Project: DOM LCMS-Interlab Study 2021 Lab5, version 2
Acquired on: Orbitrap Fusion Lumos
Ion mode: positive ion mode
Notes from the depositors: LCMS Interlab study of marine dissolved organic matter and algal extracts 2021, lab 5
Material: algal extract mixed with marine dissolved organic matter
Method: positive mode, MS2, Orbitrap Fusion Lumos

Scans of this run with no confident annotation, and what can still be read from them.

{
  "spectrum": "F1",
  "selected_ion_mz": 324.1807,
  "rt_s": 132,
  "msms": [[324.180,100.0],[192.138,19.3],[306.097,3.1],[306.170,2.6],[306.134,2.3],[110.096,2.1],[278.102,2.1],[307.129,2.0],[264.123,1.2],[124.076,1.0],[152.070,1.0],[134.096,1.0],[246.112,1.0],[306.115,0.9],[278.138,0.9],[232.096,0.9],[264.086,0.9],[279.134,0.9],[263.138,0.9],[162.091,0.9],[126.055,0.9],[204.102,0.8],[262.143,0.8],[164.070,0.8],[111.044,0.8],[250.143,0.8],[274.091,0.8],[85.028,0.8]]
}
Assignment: C17H26NO5+; most likely C17H25NO5 as [M+H]+. No structure assigned. This scan alone may not settle the call.
Peak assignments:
- 85.028 = C4H5O2+
- 110.096 = C7H12N+
- 111.044 = C6H7O2+
- 124.076 = C7H10NO+
- 126.055 = C6H8NO2+
- 134.096 = C9H12N+
- 152.070 = C8H10NO2+
- 162.091 = C10H12NO+
- 164.070 = C9H10NO2+
- 192.138 = C12H18NO+
- 204.102 = C12H14NO2+
- 246.112 = C14H16NO3+
- 250.143 = C14H20NO3+
- 262.143 = C15H20NO3+
- 264.123 = C14H18NO4+
- 278.138 = C15H20NO4+
- 306.170 = C17H24NO4+
- 324.180 = C17H26NO5+ precursor

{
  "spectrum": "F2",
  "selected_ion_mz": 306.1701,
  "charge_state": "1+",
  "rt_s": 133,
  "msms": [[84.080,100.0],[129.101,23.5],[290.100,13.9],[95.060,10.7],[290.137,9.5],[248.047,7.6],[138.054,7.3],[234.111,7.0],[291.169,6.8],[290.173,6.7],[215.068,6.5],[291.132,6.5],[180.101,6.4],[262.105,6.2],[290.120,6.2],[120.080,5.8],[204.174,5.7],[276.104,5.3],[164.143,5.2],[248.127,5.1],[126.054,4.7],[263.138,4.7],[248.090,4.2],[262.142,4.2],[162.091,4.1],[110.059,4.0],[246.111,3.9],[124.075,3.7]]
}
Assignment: The ion is C17H24NO4+. This scan alone may not settle the call.
Peak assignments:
- 84.080 = C5H10N+
- 120.080 = C8H10N+
- 126.054 = C6H8NO2+
- 138.054 = C7H8NO2+
- 162.091 = C10H12NO+
- 164.143 = C11H18N+
- 180.101 = C10H14NO2+
- 204.174 = C14H22N+
- 234.111 = C13H16NO3+
- 248.127 = C14H18NO3+
- 262.142 = C15H20NO3+
- 290.137 = C16H20NO4+

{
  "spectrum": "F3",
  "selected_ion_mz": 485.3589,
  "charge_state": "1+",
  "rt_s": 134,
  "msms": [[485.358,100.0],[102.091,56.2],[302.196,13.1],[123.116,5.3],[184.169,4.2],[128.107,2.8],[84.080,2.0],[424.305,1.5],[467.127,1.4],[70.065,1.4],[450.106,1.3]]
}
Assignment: Tentatively CC1(C)CC(OC(=O)CCC(=O)OC2CC(C)(C)N(CCO)C(C)(C)C2)CC(C)(C)N1CCO or a related isomer (C26H48N2O6, [M+H]+).
Structure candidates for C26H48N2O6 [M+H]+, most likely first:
- CC1(C)CC(OC(=O)CCC(=O)OC2CC(C)(C)N(CCO)C(C)(C)C2)CC(C)(C)N1CCO, p=0.27
- CCON1C(C)(C)CC(OC(=O)CCC(=O)OC2CC(C)(C)N(OCC)C(C)(C)C2)CC1(C)C, p=0.04
- something else, p=0.69
Peak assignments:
- 102.091 = C5H12NO+
- 123.116 = C9H15+
- 128.107 = C7H14NO+
- 184.169 = C11H22NO+
- 302.196 = C15H28NO5+
- 485.358 = C26H49N2O6+ precursor

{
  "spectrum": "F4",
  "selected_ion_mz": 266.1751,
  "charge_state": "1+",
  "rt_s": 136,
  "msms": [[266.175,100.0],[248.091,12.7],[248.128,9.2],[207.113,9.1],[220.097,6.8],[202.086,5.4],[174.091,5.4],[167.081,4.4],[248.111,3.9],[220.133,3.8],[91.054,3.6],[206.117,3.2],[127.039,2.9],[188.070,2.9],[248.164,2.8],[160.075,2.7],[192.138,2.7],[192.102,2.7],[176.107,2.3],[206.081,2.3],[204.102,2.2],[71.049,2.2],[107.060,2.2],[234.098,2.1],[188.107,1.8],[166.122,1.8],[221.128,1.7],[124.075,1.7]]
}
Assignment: Tentative composition C15H24NO3+. This scan alone may not settle the call.

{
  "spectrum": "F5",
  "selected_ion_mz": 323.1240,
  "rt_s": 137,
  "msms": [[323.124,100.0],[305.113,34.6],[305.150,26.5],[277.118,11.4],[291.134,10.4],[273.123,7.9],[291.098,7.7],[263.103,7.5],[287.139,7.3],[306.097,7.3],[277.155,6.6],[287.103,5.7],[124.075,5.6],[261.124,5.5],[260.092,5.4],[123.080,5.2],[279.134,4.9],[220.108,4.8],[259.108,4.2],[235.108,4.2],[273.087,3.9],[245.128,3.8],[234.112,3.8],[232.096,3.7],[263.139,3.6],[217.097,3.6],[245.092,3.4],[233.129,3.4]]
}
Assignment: Tentative composition C15H19N2O6+.
Peak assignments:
- 123.080 = C8H11O+
- 124.075 = C7H10NO+
- 217.097 = C12H13N2O2+
- 232.096 = C13H14NO3+
- 233.129 = C13H17N2O2+
- 234.112 = C13H16NO3+
- 235.108 = C12H15N2O3+
- 245.092 = C13H13N2O3+
- 245.128 = C14H17N2O2+
- 259.108 = C14H15N2O3+
- 260.092 = C14H14NO4+
- 261.124 = C14H17N2O3+
- 263.103 = C13H15N2O4+
- 273.087 = C14H13N2O4+
- 277.118 = C14H17N2O4+
- 279.134 = C14H19N2O4+
- 287.103 = C15H15N2O4+
- 291.098 = C14H15N2O5+
- 305.113 = C15H17N2O5+
- 306.097 = C15H16NO6+
- 323.124 = C15H19N2O6+ precursor

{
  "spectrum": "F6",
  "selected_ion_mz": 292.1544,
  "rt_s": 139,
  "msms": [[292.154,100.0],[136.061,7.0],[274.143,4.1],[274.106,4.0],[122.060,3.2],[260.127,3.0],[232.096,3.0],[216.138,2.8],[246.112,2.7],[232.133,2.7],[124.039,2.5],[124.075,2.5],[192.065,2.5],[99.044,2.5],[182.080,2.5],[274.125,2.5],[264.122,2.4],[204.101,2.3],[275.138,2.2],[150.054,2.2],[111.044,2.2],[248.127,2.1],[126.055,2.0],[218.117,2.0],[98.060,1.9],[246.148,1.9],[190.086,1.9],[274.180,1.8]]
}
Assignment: The ion is C16H22NO4+.
Peak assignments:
- 98.060 = C5H8NO+
- 99.044 = C5H7O2+
- 111.044 = C6H7O2+
- 122.060 = C7H8NO+
- 124.039 = C6H6NO2+
- 124.075 = C7H10NO+
- 126.055 = C6H8NO2+
- 150.054 = C8H8NO2+
- 182.080 = C9H12NO3+
- 190.086 = C11H12NO2+
- 192.065 = C10H10NO3+
- 204.101 = C12H14NO2+
- 216.138 = C14H18NO+
- 218.117 = C13H16NO2+
- 232.096 = C13H14NO3+
- 232.133 = C14H18NO2+
- 246.112 = C14H16NO3+
- 246.148 = C15H20NO2+
- 248.127 = C14H18NO3+
- 260.127 = C15H18NO3+
- 264.122 = C14H18NO4+
- 274.143 = C16H20NO3+
- 292.154 = C16H22NO4+ precursor

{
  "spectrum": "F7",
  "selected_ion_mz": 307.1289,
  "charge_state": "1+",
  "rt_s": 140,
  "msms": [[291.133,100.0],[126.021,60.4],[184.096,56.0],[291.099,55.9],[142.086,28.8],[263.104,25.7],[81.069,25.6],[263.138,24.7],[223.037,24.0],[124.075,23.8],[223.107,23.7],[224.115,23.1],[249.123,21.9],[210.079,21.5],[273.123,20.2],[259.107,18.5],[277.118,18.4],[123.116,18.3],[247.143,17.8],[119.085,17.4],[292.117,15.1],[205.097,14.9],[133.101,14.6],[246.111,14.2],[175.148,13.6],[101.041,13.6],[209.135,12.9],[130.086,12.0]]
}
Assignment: Tentative composition C15H19N2O5+.
Peak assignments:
- 81.069 = C6H9+
- 119.085 = C9H11+
- 123.116 = C9H15+
- 124.075 = C7H10NO+
- 130.086 = C6H12NO2+
- 133.101 = C10H13+
- 142.086 = C7H12NO2+
- 175.148 = C13H19+
- 184.096 = C9H14NO3+
- 205.097 = C11H13N2O2+
- 210.079 = C13H10N2O+•
- 223.107 = C11H15N2O3+
- 224.115 = C11H16N2O3+•
- 246.111 = C14H16NO3+
- 249.123 = C13H17N2O3+
- 259.107 = C14H15N2O3+
- 263.138 = C14H19N2O3+
- 277.118 = C14H17N2O4+

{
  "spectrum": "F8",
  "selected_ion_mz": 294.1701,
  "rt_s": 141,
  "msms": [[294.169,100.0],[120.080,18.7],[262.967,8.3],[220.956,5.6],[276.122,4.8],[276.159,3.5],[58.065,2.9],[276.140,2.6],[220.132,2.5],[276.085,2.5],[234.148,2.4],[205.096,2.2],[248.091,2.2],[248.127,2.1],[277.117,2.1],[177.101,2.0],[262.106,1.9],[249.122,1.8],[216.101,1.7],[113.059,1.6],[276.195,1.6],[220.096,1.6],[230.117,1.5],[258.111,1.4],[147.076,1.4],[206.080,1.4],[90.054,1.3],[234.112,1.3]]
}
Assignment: Tentative composition C16H24NO4+.

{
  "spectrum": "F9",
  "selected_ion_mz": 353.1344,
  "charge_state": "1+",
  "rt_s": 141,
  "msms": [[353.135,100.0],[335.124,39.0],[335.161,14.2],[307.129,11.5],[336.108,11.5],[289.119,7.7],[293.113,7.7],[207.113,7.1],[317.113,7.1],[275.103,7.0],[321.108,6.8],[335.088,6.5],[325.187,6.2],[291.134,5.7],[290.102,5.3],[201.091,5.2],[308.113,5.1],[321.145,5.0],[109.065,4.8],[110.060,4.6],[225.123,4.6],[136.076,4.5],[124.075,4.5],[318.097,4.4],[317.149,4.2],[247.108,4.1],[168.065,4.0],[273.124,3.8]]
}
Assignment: Tentative composition C16H21N2O7+.
Peak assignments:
- 109.065 = C7H9O+
- 110.060 = C6H8NO+
- 124.075 = C7H10NO+
- 136.076 = C8H10NO+
- 168.065 = C8H10NO3+
- 201.091 = C13H13O2+
- 207.113 = C11H15N2O2+
- 225.123 = C11H17N2O3+
- 273.124 = C15H17N2O3+
- 275.103 = C14H15N2O4+
- 290.102 = C15H16NO5+
- 291.134 = C15H19N2O4+
- 293.113 = C14H17N2O5+
- 307.129 = C15H19N2O5+
- 308.113 = C15H18NO6+
- 317.113 = C16H17N2O5+
- 318.097 = C16H16NO6+
- 321.108 = C15H17N2O6+
- 335.124 = C16H19N2O6+
- 336.108 = C16H18NO7+
- 353.135 = C16H21N2O7+ precursor

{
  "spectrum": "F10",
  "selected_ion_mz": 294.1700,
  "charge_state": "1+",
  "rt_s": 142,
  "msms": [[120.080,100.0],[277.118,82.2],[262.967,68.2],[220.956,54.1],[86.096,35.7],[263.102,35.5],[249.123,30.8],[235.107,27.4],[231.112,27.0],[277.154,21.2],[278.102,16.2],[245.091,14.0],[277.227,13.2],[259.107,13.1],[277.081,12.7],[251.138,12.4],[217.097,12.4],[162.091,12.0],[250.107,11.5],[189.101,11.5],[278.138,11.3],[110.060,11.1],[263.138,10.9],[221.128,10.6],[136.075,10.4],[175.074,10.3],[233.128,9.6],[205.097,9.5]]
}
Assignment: Tentative composition C16H24NO4+. Some main peaks are unassigned, so the spectrum may be mixed.

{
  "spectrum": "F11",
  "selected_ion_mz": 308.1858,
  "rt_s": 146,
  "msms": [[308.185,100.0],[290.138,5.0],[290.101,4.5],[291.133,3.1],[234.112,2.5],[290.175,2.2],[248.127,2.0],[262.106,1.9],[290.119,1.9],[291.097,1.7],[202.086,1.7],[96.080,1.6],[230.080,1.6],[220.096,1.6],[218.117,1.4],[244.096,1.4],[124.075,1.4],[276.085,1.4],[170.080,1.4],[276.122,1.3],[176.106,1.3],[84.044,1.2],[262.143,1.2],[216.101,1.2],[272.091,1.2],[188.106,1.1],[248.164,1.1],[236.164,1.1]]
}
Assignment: Tentative composition C17H26NO4+. This scan alone may not settle the call.

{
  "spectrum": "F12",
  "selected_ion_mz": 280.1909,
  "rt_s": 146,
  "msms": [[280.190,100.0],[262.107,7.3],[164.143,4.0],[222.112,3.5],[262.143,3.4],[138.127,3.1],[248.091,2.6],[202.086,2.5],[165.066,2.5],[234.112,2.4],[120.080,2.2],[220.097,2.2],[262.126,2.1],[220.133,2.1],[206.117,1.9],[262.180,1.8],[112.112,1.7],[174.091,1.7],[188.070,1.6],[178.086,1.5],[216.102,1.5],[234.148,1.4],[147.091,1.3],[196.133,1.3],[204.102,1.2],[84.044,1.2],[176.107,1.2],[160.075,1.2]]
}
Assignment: The ion is C16H26NO3+.

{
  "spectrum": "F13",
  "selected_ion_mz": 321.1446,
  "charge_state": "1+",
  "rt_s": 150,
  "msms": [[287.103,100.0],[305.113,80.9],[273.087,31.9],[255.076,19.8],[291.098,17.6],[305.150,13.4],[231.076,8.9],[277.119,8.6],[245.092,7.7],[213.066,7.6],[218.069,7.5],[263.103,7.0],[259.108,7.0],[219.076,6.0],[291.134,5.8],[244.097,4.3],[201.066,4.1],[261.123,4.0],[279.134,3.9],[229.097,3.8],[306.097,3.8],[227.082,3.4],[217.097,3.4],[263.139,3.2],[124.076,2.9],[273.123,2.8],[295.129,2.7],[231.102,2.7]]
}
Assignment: The ion is C16H21N2O5+. This scan alone may not settle the call.
Peak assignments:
- 201.066 = C11H9N2O2+
- 219.076 = C11H11N2O3+
- 231.076 = C12H11N2O3+
- 244.097 = C14H14NO3+
- 245.092 = C13H13N2O3+
- 255.076 = C14H11N2O3+
- 259.108 = C14H15N2O3+
- 261.123 = C14H17N2O3+
- 263.103 = C13H15N2O4+
- 273.087 = C14H13N2O4+
- 277.119 = C14H17N2O4+
- 287.103 = C15H15N2O4+
- 291.098 = C14H15N2O5+
- 291.134 = C15H19N2O4+
- 305.113 = C15H17N2O5+

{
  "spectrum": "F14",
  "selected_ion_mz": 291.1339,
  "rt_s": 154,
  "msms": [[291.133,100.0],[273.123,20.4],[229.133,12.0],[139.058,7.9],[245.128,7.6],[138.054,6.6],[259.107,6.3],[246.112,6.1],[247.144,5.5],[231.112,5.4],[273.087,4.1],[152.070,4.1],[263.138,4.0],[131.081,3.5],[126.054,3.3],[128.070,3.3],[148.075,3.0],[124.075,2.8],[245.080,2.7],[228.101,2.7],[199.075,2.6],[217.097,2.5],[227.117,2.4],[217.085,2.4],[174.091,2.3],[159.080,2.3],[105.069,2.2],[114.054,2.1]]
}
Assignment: Tentative composition C15H19N2O4+.
Peak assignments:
- 105.069 = C8H9+
- 114.054 = C5H8NO2+
- 124.075 = C7H10NO+
- 126.054 = C6H8NO2+
- 128.070 = C6H10NO2+
- 131.081 = C5H11N2O2+
- 138.054 = C7H8NO2+
- 148.075 = C9H10NO+
- 152.070 = C8H10NO2+
- 159.080 = C11H11O+
- 174.091 = C11H12NO+
- 199.075 = C13H11O2+
- 217.085 = C13H13O3+
- 217.097 = C12H13N2O2+
- 227.117 = C14H15N2O+
- 228.101 = C14H14NO2+
- 229.133 = C14H17N2O+
- 231.112 = C13H15N2O2+
- 245.080 = C14H13O4+
- 245.128 = C14H17N2O2+
- 246.112 = C14H16NO3+
- 247.144 = C14H19N2O2+
- 259.107 = C14H15N2O3+
- 263.138 = C14H19N2O3+
- 273.123 = C15H17N2O3+
- 291.133 = C15H19N2O4+ precursor

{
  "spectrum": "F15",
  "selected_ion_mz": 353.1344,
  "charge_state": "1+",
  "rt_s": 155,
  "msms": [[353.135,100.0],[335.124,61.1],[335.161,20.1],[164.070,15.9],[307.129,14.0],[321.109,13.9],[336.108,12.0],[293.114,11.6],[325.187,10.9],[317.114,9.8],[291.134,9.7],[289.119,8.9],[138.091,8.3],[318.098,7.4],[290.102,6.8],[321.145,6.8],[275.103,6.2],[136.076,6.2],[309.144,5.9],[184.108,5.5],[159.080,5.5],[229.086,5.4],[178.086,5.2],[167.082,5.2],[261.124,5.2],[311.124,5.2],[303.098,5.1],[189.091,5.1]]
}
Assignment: Tentative composition C16H21N2O7+.

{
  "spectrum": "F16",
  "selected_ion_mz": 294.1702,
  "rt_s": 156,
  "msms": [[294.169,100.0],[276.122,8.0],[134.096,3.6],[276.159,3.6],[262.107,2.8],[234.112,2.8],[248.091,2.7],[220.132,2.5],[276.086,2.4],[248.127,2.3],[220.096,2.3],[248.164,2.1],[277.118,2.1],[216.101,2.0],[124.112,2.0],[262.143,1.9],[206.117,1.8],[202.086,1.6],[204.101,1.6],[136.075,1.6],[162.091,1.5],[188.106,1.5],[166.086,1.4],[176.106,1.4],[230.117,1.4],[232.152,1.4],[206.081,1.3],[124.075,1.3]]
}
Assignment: Tentative composition C16H24NO4+.
Peak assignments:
- 124.075 = C7H10NO+
- 124.112 = C8H14N+
- 134.096 = C9H12N+
- 136.075 = C8H10NO+
- 162.091 = C10H12NO+
- 166.086 = C9H12NO2+
- 176.106 = C11H14NO+
- 188.106 = C12H14NO+
- 204.101 = C12H14NO2+
- 206.081 = C11H12NO3+
- 206.117 = C12H16NO2+
- 216.101 = C13H14NO2+
- 220.096 = C12H14NO3+
- 220.132 = C13H18NO2+
- 230.117 = C14H16NO2+
- 234.112 = C13H16NO3+
- 248.127 = C14H18NO3+
- 248.164 = C15H22NO2+
- 262.143 = C15H20NO3+
- 276.159 = C16H22NO3+
- 294.169 = C16H24NO4+ precursor

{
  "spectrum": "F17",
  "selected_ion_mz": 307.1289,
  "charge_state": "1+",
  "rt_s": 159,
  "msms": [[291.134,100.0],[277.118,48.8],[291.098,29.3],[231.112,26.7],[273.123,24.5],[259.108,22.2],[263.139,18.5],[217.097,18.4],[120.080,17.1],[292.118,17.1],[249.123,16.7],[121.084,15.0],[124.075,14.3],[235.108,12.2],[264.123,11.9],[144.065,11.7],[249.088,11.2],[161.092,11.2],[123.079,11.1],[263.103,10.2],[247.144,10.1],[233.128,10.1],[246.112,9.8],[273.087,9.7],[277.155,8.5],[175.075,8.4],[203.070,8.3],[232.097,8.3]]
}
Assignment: The ion is C15H19N2O5+. This scan alone may not settle the call.
Peak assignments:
- 120.080 = C8H10N+
- 123.079 = C8H11O+
- 124.075 = C7H10NO+
- 144.065 = C6H10NO3+
- 161.092 = C6H13N2O3+
- 175.075 = C11H11O2+
- 203.070 = C12H11O3+
- 217.097 = C12H13N2O2+
- 231.112 = C13H15N2O2+
- 232.097 = C13H14NO3+
- 233.128 = C13H17N2O2+
- 235.108 = C12H15N2O3+
- 246.112 = C14H16NO3+
- 249.123 = C13H17N2O3+
- 259.108 = C14H15N2O3+
- 263.139 = C14H19N2O3+
- 264.123 = C14H18NO4+
- 273.087 = C14H13N2O4+
- 277.118 = C14H17N2O4+
- 291.098 = C14H15N2O5+

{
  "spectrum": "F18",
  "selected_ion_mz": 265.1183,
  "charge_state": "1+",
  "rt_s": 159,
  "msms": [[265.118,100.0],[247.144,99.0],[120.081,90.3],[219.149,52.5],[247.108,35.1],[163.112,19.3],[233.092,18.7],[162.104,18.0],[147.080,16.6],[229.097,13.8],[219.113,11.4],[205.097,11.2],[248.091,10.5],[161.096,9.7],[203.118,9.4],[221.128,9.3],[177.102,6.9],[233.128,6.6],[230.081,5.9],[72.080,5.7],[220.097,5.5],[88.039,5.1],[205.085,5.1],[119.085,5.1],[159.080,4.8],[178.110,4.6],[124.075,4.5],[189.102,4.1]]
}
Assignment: The ion is C13H17N2O4+. This scan alone may not settle the call.
Peak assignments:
- 72.080 = C4H10N+
- 88.039 = C3H6NO2+
- 119.085 = C9H11+
- 120.081 = C8H10N+
- 124.075 = C7H10NO+
- 147.080 = C10H11O+
- 159.080 = C11H11O+
- 161.096 = C11H13O+
- 162.104 = C11H14O+•
- 163.112 = C11H15O+
- 177.102 = C10H13N2O+
- 189.102 = C11H13N2O+
- 203.118 = C12H15N2O+
- 205.085 = C12H13O3+
- 205.097 = C11H13N2O2+
- 219.113 = C12H15N2O2+
- 220.097 = C12H14NO3+
- 221.128 = C12H17N2O2+
- 229.097 = C13H13N2O2+
- 230.081 = C13H12NO3+
- 233.092 = C12H13N2O3+
- 247.108 = C13H15N2O3+
- 248.091 = C13H14NO4+
- 265.118 = C13H17N2O4+ precursor

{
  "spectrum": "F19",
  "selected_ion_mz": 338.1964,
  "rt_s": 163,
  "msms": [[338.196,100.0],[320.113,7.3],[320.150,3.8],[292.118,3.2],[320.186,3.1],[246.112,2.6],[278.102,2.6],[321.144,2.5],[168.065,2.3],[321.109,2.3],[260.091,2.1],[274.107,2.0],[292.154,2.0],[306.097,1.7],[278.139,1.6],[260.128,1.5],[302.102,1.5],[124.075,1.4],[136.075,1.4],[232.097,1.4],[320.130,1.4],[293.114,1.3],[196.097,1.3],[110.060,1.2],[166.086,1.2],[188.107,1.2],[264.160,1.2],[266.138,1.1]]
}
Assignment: The ion is C18H28NO5+. This ion alone may not settle the call.
